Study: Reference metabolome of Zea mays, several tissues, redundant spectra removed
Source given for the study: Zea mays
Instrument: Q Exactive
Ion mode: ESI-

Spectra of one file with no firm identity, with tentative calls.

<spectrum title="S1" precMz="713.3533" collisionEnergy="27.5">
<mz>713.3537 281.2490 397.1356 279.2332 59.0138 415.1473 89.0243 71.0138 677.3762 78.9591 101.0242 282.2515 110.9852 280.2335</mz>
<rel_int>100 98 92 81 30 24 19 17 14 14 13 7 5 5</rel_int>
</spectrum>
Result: Neutral losses: HCl to 677.3762. By mass alone: 101.0242 C4H5O3-, 89.0243 C3H5O3-, 71.0138 C3H3O2-, 59.0138 C2H3O2-.

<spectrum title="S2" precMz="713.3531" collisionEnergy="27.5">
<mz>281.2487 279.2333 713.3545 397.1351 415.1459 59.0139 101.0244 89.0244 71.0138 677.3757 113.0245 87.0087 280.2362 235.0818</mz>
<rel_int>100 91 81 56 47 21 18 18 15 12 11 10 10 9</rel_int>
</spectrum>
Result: Neutral losses: HCl to 677.3757. By mass alone: 113.0245 C5H5O3-, 101.0244 C4H5O3-, 89.0244 C3H5O3-, 87.0087 C3H3O3-, 71.0138 C3H3O2-, 59.0139 C2H3O2-.

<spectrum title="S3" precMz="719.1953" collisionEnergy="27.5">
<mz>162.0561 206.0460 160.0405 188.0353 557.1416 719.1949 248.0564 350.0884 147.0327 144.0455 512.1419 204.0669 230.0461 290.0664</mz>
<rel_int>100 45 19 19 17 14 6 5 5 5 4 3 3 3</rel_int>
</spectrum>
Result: Candidate ion formulas, none certain: C32H35N2O17- 0.25. Neutral losses: C6H10O5 to 557.1416.

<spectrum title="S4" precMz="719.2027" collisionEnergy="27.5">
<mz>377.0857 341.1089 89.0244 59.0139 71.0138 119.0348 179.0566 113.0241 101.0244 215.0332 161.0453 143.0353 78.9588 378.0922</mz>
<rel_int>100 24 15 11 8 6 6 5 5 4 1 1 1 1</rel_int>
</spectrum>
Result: Candidate ion formulas, none certain: C24H40N4O19P- 0.64. Under C24H40N4O19P-: assigned ions: 119.0348 C4H7O4-, 113.0241 C5H5O3-, 101.0244 C4H5O3-, 89.0244 C3H5O3-, 71.0138 C3H3O2-, 59.0139 C2H3O2-.

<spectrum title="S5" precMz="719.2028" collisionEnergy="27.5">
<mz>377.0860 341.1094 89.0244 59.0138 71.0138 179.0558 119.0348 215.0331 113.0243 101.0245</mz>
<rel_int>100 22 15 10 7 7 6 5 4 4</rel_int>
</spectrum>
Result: Candidate ion formulas, none certain: C30H39O20- 0.88. Top candidate: [M-H]- of C30H40O20. Under C30H39O20-: assigned ions: 377.0860 C18H17O9-, 341.1094 C12H21O11-, 179.0558 C6H11O6-, 119.0348 C4H7O4-, 113.0243 C5H5O3-, 89.0244 C3H5O3-, 71.0138 C3H3O2-, 59.0138 C2H3O2-.

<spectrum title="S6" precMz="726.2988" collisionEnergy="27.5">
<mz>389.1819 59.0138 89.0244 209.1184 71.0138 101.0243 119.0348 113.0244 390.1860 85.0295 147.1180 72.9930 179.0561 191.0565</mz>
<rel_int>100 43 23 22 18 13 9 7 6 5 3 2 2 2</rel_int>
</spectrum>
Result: Candidate ion formulas, none certain: C34H48NO16- 0.73; C35H52NO11S2- 0.08. Under C34H48NO16-: fragments: 389.1819 C18H29O9-, 209.1184 C12H17O3-, 119.0348 C4H7O4-, 113.0244 C5H5O3-, 101.0243 C4H5O3-, 89.0244 C3H5O3-, 85.0295 C4H5O2-, 71.0138 C3H3O2-, 59.0138 C2H3O2-.

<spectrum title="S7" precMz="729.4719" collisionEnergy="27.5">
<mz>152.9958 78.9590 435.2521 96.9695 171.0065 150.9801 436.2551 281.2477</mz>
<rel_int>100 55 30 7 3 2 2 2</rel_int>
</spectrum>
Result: Candidate ion formulas, none certain: C39H70O10P- 0.81. Top candidate: [M-H]- of C39H71O10P. Under C39H70O10P-: fragment formulas: 435.2521 C21H40O7P-, 152.9958 C3H6O5P-, 96.9695 H2O4P-, 78.9590 O3P-.

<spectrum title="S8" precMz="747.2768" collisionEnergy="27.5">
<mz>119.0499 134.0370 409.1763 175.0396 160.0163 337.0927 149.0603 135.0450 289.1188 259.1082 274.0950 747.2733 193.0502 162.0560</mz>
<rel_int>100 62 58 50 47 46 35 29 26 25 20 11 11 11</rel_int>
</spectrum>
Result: Candidate ion formulas, none certain: C39H43N2O13- 0.30.

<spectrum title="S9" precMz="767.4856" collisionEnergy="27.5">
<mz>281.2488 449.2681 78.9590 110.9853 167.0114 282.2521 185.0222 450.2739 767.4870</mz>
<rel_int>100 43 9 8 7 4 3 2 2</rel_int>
<label>"C18H33O2-" "C22H42O7P-" "O3P-" "CH4O4P-" "C4H8O5P-" "" "" "" "C42H72O10P- precursor"</label>
</spectrum>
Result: Ion formula probably C42H72O10P-.

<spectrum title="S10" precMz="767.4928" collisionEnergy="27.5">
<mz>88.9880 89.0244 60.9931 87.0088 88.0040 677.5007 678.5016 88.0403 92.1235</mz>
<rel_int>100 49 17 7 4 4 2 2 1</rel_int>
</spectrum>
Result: By mass alone: 89.0244 C3H5O3-, 87.0088 C3H3O3-.

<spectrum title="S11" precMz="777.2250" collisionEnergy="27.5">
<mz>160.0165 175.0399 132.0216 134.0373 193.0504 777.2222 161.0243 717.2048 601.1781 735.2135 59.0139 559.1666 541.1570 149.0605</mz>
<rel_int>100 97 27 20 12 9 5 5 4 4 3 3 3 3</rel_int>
<label>"" "C10H7O3-" "" "C8H6O2-•" "C10H9O4-" "C36H41O19- precursor" "C9H5O3-" "C34H37O17- loss of C2H4O2" "C26H33O16- loss of C10H8O3" "" "" "" "" ""</label>
</spectrum>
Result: Tentatively Smilaside a, COc1cc(C=CC(=O)OCC2OC(CO)(OC3OC(COC(C)=O)C(OC(C)=O)C(O)C3O)C(OC(=O)C=Cc3ccc(O)c(OC)c3)C2O)ccc1O or a related isomer (C36H42O19, [M-H]-). (p = 0.53).
Structure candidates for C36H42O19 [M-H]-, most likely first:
  COc1cc(C=CC(=O)OCC2OC(CO)(OC3OC(COC(C)=O)C(O)C(O)C3OC(C)=O)C(OC(=O)C=Cc3ccc(O)c(OC)c3)C2O)ccc1O: 7%
  Smilaside a, COc1cc(C=CC(=O)OCC2OC(CO)(OC3OC(COC(C)=O)C(OC(C)=O)C(O)C3O)C(OC(=O)C=Cc3ccc(O)c(OC)c3)C2O)ccc1O: 6%
  not listed: 87%

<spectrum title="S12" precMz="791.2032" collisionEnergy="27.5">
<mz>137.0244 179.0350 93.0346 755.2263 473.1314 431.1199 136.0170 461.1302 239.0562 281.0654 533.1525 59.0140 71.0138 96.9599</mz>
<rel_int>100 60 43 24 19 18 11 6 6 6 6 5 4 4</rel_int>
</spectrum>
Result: Neutral losses: HCl to 755.2263. By mass alone: 93.0346 C6H5O-, 59.0140 C2H3O2-.

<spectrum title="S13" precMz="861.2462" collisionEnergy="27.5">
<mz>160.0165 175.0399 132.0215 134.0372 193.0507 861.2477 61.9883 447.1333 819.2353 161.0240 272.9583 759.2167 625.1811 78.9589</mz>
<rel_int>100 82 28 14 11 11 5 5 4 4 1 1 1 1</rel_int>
<label>"" "C10H7O3-" "" "C8H6O2-•" "C10H9O4-" "C40H45O21- precursor" "" "C15H27O15-" "C38H43O20- loss of C2H2O" "" "" "" "" ""</label>
</spectrum>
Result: Tentatively COc1cc(C=CC(=O)OCC2OC(COC(C)=O)(OC3OC(COC(C)=O)C(OC(C)=O)C(OC(C)=O)C3O)C(OC(=O)C=Cc3ccc(O)c(OC)c3)C2O)ccc1O or a related isomer (C40H46O21, [M-H]-). (p = 0.53)

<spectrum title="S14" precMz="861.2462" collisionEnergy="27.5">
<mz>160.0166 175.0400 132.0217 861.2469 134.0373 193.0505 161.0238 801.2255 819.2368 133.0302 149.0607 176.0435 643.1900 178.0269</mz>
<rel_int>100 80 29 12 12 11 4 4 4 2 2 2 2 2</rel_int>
<label>"" "C10H7O3-" "" "C40H45O21- precursor" "C8H6O2-•" "C10H9O4-" "C9H5O3-" "" "" "" "" "" "" ""</label>
</spectrum>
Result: Tentatively COc1cc(C=CC(=O)OCC2OC(COC(C)=O)(OC3OC(COC(C)=O)C(OC(C)=O)C(OC(C)=O)C3O)C(OC(=O)C=Cc3ccc(O)c(OC)c3)C2O)ccc1O or a related isomer (C40H46O21, [M-H]-). Likely class: Carboxylic acids and derivatives. (p = 0.53)

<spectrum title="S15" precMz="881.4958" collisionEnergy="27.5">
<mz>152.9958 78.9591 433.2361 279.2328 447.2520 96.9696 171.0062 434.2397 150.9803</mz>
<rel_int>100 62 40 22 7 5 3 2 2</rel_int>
<label>"C3H6O5P-" "O3P-" "C21H38O7P-" "C18H31O2-" "" "H2O4P-" "" "" ""</label>
</spectrum>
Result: Ion formula probably C43H79O14P2-. (p = 0.54)
